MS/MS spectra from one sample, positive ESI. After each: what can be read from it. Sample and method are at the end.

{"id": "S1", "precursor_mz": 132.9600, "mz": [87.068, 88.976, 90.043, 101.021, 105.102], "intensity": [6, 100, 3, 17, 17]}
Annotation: Reads as inorganic or metal-containing ion. This scan alone may not settle the call. Estimated probability 0.78. Eluted at 11.4 min.

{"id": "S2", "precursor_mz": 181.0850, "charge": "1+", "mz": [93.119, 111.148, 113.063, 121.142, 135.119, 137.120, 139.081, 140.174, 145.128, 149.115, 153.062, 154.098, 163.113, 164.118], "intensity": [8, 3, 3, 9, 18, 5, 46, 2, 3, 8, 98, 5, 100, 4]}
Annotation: Best ion formula, uncertain: C10H13O3+. This scan alone may not settle the call. Much of the strong signal is not assigned to this ion. Eluted at 11.3 min.

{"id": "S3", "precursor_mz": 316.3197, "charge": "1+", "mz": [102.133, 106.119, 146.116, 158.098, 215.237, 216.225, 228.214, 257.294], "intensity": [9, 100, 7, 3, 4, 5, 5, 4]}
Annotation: Best ion formula, uncertain: C19H42NO2+. This scan alone may not settle the call. Much of the strong signal is not assigned to this ion. Eluted at 11.3 min.

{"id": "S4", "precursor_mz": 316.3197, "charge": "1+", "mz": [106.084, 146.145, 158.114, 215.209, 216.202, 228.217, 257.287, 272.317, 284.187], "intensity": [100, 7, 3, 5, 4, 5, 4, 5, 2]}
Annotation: Best ion formula, uncertain: C19H42NO2+. This scan alone may not settle the call. Much of the strong signal is not assigned to this ion. Eluted at 11.3 min.

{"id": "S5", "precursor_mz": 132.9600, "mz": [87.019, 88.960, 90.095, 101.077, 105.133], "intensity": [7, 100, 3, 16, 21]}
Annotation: Reads as inorganic or metal-containing ion. This scan alone may not settle the call. Estimated probability 0.78. Eluted at 11.3 min.

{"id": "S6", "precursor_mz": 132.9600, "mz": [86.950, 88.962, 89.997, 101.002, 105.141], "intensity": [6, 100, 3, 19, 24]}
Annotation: Reads as inorganic or metal-containing ion. This scan alone may not settle the call. Estimated probability 0.78. Eluted at 11.3 min.

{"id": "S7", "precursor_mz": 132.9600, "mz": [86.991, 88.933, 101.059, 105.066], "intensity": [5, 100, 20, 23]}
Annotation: Reads as inorganic or metal-containing ion. This scan alone may not settle the call. Estimated probability 0.78. Eluted at 11.3 min.

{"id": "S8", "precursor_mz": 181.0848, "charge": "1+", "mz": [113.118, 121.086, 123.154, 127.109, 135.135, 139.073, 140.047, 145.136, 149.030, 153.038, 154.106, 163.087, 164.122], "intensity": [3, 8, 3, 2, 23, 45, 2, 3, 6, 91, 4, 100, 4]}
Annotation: Best ion formula, uncertain: C10H13O3+. This scan alone may not settle the call. Much of the strong signal is not assigned to this ion. Eluted at 11.3 min.

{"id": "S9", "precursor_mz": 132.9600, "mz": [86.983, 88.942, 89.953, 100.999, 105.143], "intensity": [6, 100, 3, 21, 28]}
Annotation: Reads as inorganic or metal-containing ion. This scan alone may not settle the call. Estimated probability 0.78. Eluted at 11.3 min.

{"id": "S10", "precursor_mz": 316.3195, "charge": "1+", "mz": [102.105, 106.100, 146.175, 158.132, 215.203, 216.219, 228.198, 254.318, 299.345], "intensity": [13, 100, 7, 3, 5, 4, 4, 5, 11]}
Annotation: Best ion formula, uncertain: C19H42NO2+. This scan alone may not settle the call. Much of the strong signal is not assigned to this ion. Eluted at 11.3 min.

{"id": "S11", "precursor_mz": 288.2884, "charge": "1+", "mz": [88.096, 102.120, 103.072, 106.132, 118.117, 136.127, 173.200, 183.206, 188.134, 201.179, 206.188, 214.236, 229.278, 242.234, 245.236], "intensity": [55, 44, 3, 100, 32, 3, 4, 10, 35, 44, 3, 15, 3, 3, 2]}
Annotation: Best ion formula, uncertain: C17H38NO2+. This scan alone may not settle the call. Much of the strong signal is not assigned to this ion. Eluted at 11.3 min.

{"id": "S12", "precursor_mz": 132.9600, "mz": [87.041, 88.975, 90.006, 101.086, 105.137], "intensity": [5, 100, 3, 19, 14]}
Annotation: Reads as inorganic or metal-containing ion. This scan alone may not settle the call. Estimated probability 0.78. Eluted at 11.3 min.

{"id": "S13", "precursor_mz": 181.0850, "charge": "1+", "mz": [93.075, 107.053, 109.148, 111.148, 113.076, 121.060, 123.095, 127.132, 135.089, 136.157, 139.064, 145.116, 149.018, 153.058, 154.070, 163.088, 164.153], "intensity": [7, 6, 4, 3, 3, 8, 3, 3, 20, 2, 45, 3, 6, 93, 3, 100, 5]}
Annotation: Best ion formula, uncertain: C10H13O3+. This scan alone may not settle the call. Much of the strong signal is not assigned to this ion. Eluted at 11.3 min.

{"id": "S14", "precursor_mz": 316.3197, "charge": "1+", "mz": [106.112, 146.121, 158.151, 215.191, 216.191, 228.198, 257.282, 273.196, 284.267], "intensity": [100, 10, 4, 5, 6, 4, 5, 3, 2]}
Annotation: Best ion formula, uncertain: C19H42NO2+. This scan alone may not settle the call. Much of the strong signal is not assigned to this ion. Eluted at 11.4 min.

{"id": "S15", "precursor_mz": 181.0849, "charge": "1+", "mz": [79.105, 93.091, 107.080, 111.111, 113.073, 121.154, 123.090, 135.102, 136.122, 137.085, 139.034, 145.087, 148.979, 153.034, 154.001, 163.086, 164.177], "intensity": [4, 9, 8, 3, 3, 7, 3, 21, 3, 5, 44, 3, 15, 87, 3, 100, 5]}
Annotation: Best ion formula, uncertain: C10H13O3+. This scan alone may not settle the call. Much of the strong signal is not assigned to this ion. Eluted at 11.3 min.

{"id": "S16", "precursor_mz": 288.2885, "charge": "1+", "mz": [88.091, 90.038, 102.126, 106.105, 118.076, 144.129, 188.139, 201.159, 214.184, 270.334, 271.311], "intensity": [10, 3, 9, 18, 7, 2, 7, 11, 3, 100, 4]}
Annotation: Best ion formula, uncertain: C17H38NO2+. This scan alone may not settle the call. Much of the strong signal is not assigned to this ion. Eluted at 11.3 min.

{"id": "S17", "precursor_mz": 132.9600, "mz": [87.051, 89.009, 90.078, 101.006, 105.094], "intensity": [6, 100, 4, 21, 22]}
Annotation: Reads as inorganic or metal-containing ion. This scan alone may not settle the call. Estimated probability 0.78. Eluted at 11.3 min.

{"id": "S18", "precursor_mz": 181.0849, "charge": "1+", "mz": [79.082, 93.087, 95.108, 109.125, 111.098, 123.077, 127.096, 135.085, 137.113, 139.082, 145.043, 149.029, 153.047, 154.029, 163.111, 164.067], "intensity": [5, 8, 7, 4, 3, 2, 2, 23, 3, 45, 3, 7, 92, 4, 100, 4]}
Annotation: Best ion formula, uncertain: C10H13O3+. This scan alone may not settle the call. Much of the strong signal is not assigned to this ion. Eluted at 11.3 min.

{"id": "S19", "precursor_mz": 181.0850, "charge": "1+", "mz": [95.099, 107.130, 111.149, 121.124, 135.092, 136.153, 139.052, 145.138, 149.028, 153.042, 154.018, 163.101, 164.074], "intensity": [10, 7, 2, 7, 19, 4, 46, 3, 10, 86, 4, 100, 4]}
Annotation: Best ion formula, uncertain: C10H13O3+. This scan alone may not settle the call. Much of the strong signal is not assigned to this ion. Eluted at 11.3 min.

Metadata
Organism or sample type: Homo sapiens
Acquired on: LTQ Orbitrap Velos (Thermo Scientific)
Material: maternal plasma
Data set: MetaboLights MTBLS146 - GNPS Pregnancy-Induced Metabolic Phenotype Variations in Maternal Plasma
Tags: Homo sapiens
MassIVE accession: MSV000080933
